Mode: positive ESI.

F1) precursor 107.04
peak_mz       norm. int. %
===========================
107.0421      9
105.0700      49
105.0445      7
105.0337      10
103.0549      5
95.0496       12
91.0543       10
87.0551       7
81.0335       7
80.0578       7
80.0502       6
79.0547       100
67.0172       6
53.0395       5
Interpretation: Not annotated. tR 195 s.

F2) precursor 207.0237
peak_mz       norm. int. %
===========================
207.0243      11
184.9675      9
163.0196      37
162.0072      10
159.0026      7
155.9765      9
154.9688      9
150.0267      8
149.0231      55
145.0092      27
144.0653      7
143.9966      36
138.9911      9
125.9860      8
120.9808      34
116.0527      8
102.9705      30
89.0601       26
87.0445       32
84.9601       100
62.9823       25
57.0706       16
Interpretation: Probably not a sample metabolite as such: calcium adduct ion, CaC5H13NO3S+. tR 195 s.

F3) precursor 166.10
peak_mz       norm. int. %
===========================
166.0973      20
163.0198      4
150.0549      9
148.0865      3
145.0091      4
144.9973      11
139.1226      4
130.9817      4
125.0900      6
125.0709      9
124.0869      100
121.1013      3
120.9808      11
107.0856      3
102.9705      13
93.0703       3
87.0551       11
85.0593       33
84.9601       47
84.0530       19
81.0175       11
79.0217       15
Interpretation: Not annotated. tR 197 s.

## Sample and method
Organism: Nostoc punctiforme
Acquired on: Q Exactive
Preparation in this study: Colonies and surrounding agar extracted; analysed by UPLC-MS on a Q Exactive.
Genotype: pks2 knockout
Strain: ATCC 29133 (PCC 73102)
Extract: colony and surrounding agar
Medium: BG11 agar (with nitrogen)
Project: Nostoc punctiforme ATCC 29133
